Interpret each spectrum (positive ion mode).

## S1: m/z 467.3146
top, above 70% of base peak:
197.080 [C10H13O4+]
high, 30-70%:
81.070 [C6H9+]
mid, 10-30%:
57.071 [C4H9+] 67.055 [C5H7+] 88.113 93.070 [C7H9+] 95.086 [C7H11+] 107.086 [C8H11+] 109.101 [C8H13+] 467.314 [precursor]
-> Tentative composition C30H43O4+. A better scan would help confirm this. tR 926 s. Energy setting: 40.

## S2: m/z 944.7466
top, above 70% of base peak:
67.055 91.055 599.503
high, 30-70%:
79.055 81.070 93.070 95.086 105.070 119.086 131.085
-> Fragments with one fitting formula: 131.085 C10H11+, 119.086 C9H11+, 105.070 C8H9+, 95.086 C7H11+, 93.070 C7H9+, 91.055 C7H7+, 81.070 C6H9+, 79.055 C6H7+, 67.055 C5H7+. Possible markers: 91.055 (benzyl or tropylium). The spectrum may be mixed. tR 925 s. Energy setting: 40.

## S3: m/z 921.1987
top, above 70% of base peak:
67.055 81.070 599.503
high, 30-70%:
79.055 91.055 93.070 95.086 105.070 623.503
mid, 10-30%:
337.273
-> Fragments with one fitting formula: 105.070 C8H9+, 95.086 C7H11+, 93.070 C7H9+, 91.055 C7H7+, 81.070 C6H9+, 79.055 C6H7+, 67.055 C5H7+. Possible markers: 91.055 (benzyl or tropylium). The spectrum may be mixed. tR 928 s. Energy setting: 40.

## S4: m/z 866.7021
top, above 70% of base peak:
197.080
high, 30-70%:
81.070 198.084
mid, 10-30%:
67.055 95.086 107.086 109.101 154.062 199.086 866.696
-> Fragments with one fitting formula: 109.101 C8H13+, 107.086 C8H11+, 95.086 C7H11+, 81.070 C6H9+, 67.055 C5H7+. tR 924 s. Energy setting: 40.

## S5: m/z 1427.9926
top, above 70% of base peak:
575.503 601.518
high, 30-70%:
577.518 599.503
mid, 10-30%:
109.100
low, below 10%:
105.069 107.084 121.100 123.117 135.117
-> Composition C79H145O17P2+; not identified further. Some main peaks are unassigned, so the spectrum may be mixed. tR 930 s. Energy setting: 40.

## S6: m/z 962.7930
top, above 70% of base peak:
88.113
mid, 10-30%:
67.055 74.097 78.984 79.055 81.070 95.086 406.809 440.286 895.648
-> Fragments with one fitting formula: 95.086 C7H11+, 88.113 C5H14N+, 81.070 C6H9+, 79.055 C6H7+, 74.097 C4H12N+, 67.055 C5H7+. The spectrum may be mixed. tR 930 s. Energy setting: 40.

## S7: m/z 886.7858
top, above 70% of base peak:
81.070 [C6H9+]
high, 30-70%:
67.043 67.055 [C5H7+] 74.097 156.006 [C6H4O5+•] 185.985 229.902 246.086 264.268 [C18H34N+] 379.887
-> Tentative composition C56H104NO6+. tR 931 s. Energy setting: 40.

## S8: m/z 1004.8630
top, above 70% of base peak:
102.128
mid, 10-30%:
85.102 [C6H13+]
low, below 10%:
74.097
-> Tentative composition C65H114NO6+. Likely class: Glycerolipids. tR 929 s. Energy setting: 40.

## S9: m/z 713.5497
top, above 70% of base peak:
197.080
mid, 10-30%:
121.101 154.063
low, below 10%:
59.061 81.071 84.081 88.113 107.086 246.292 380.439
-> Fragments with one fitting formula: 121.101 C9H13+, 107.086 C8H11+, 88.113 C5H14N+, 84.081 C5H10N+, 81.071 C6H9+, 59.061 C2H7N2+. tR 926 s. Energy setting: 40.

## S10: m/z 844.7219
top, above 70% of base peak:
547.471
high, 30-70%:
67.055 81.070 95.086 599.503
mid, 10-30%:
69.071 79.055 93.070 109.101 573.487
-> Fragments with one fitting formula: 109.101 C8H13+, 95.086 C7H11+, 93.070 C7H9+, 81.070 C6H9+, 79.055 C6H7+, 69.071 C5H9+, 67.055 C5H7+. The spectrum may be mixed. tR 931 s. Energy setting: 40.

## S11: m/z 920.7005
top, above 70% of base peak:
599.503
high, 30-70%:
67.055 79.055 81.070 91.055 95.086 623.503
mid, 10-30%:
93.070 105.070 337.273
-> Fragments with one fitting formula: 105.070 C8H9+, 95.086 C7H11+, 93.070 C7H9+, 91.055 C7H7+, 81.070 C6H9+, 79.055 C6H7+, 67.055 C5H7+. Possible markers: 91.055 (benzyl or tropylium). The spectrum may be mixed. tR 928 s. Energy setting: 40.

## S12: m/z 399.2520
top, above 70% of base peak:
197.080 [C10H13O4+]
high, 30-70%:
55.055 [C4H7+] 57.071 [C4H9+] 88.112 95.086 [C7H11+] 199.073 [C6H16O5P+] 296.294 399.252 [precursor]
mid, 10-30%:
121.101 [C9H13+] 299.161
-> [M+H]+ of C18H39O7P; a weak lead is Tri(butoxyethyl)phosphate, CCCCOCCOP(=O)(OCCOCCCC)OCCOCCCC or something close to it. tR 926 s. Energy setting: 40.
Structure candidates for C18H39O7P [M+H]+, most likely first: 33% Tri(butoxyethyl)phosphate, CCCCOCCOP(=O)(OCCOCCCC)OCCOCCCC; 67% none of these

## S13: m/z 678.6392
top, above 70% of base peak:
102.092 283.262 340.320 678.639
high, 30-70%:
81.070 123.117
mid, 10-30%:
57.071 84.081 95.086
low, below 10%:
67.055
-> Formula candidates: C43H84NO4+ (score 0.86, explains 100%). Assuming C43H84NO4+: peaks explained: 340.320 C21H42NO2+, 283.262 C18H35O2+, 123.117 C9H15+, 95.086 C7H11+, 81.070 C6H9+, 67.055 C5H7+, 57.071 C4H9+. tR 928 s. Energy setting: 40.

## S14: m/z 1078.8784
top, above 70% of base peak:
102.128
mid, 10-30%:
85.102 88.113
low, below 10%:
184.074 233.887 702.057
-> Fragments with one fitting formula: 102.128 C6H16N+, 88.113 C5H14N+, 85.102 C6H13+. tR 926 s. Energy setting: 40.

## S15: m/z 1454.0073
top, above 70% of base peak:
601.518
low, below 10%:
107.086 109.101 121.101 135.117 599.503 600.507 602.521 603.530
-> Tentative composition C81H147O17P2+. Some main peaks are unassigned, so the spectrum may be mixed. tR 925 s. Energy setting: 40.

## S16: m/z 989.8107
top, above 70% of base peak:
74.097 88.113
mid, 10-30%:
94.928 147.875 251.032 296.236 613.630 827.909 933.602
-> Fragments with one fitting formula: 88.113 C5H14N+, 74.097 C4H12N+. The spectrum may be mixed. tR 928 s. Energy setting: 40.

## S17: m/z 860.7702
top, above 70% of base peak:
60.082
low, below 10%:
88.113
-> Tentative composition C54H102NO6+. tR 930 s. Energy setting: 40.

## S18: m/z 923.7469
top, above 70% of base peak:
67.055 [C5H7+] 81.070 [C6H9+] 95.086 [C7H11+]
high, 30-70%:
79.055 [C6H7+] 91.055 [C7H7+] 93.070 [C7H9+] 575.495 [C39H68K+] 601.510 [C41H70K+] 625.509 626.517
-> Tentative composition C57H104KO6+. The spectrum may be mixed. tR 926 s. Energy setting: 40.

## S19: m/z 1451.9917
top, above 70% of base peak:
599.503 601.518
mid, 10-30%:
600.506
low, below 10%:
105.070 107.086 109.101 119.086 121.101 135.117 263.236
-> Composition C81H145O17P2+; not identified further. Some main peaks are unassigned, so the spectrum may be mixed. tR 925 s. Energy setting: 40.

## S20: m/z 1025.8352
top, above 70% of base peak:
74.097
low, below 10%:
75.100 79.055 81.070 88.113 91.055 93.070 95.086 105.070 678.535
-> Tentative composition C67H110NO6+. The selected precursor is its M+1 isotope peak. tR 924 s. Energy setting: 40.

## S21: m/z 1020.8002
top, above 70% of base peak:
91.055 [C7H7+] 675.534 [C45H71O4+]
high, 30-70%:
79.055 [C6H7+] 81.070 [C6H9+] 93.070 [C7H9+] 95.086 [C7H11+] 105.070 [C8H9+] 117.070 [C9H9+] 119.086 [C9H11+] 131.085 [C10H11+]
-> Tentative composition C67H106NO6+. tR 924 s. Energy setting: 40.

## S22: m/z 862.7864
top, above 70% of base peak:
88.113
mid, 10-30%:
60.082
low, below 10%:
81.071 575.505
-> Tentative composition C54H104NO6+. tR 929 s. Energy setting: 40.

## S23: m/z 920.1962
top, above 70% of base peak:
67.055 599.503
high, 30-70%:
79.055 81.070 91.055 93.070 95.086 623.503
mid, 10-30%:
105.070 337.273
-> Fragments with one fitting formula: 105.070 C8H9+, 95.086 C7H11+, 93.070 C7H9+, 91.055 C7H7+, 81.070 C6H9+, 79.055 C6H7+, 67.055 C5H7+. Possible markers: 91.055 (benzyl or tropylium). tR 928 s. Energy setting: 40.

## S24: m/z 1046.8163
top, above 70% of base peak:
91.055 [C7H7+]
high, 30-70%:
79.055 [C6H7+] 81.070 [C6H9+] 93.070 [C7H9+] 105.070 [C8H9+] 117.070 [C9H9+] 119.086 [C9H11+] 131.085 [C10H11+] 699.534 [C47H71O4+] 701.550 [C47H73O4+]
-> C69H108NO6+; most likely C69H104O6 as [M+NH4]+. No structure assigned. tR 924 s. Energy setting: 40.

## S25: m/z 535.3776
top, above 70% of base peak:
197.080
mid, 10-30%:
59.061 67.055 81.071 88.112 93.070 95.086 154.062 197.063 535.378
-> Fragments with one fitting formula: 95.086 C7H11+, 93.070 C7H9+, 88.112 C5H14N+, 81.071 C6H9+, 67.055 C5H7+, 59.061 C2H7N2+. tR 926 s. Energy setting: 40.

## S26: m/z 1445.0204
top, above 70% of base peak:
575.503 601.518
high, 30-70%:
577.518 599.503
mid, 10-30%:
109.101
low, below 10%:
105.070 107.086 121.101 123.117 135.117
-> Tentative composition C79H148NO17P2+. Some main peaks are unassigned, so the spectrum may be mixed. tR 930 s. Energy setting: 40.

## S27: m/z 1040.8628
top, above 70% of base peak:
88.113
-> Tentative composition C68H114NO6+. tR 932 s. Energy setting: 40.

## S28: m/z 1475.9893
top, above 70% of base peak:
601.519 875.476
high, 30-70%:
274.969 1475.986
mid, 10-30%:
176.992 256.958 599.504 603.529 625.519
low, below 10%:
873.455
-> C81H146NaO17P2+; most likely C81H146O17P2 as [M+Na]+. No structure assigned. Some main peaks are unassigned, so the spectrum may be mixed. tR 928 s. Energy setting: 40.

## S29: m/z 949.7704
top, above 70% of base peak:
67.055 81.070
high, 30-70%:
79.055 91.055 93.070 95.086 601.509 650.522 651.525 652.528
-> Fragments with one fitting formula: 95.086 C7H11+, 93.070 C7H9+, 91.055 C7H7+, 81.070 C6H9+, 79.055 C6H7+, 67.055 C5H7+. Possible markers: 91.055 (benzyl or tropylium). The spectrum may be mixed. tR 928 s. Energy setting: 40.

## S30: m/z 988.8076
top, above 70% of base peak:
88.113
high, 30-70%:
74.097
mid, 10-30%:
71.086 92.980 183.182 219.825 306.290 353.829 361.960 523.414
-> Fragments with one fitting formula: 88.113 C5H14N+, 74.097 C4H12N+, 71.086 C5H11+. The spectrum may be mixed. tR 928 s. Energy setting: 40.

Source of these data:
Organism or sample type: Mus musculus
Instrument: Thermo Q Exactive Plus Orbitrap
Treatment: sham surgery (control)
Material: heart
Genotype: Fgf21 floxed control (wild type)
Time: 3 days post-surgery
Method: positive ion mode, reversed phase C18
Run details: sample source: Heart
Title: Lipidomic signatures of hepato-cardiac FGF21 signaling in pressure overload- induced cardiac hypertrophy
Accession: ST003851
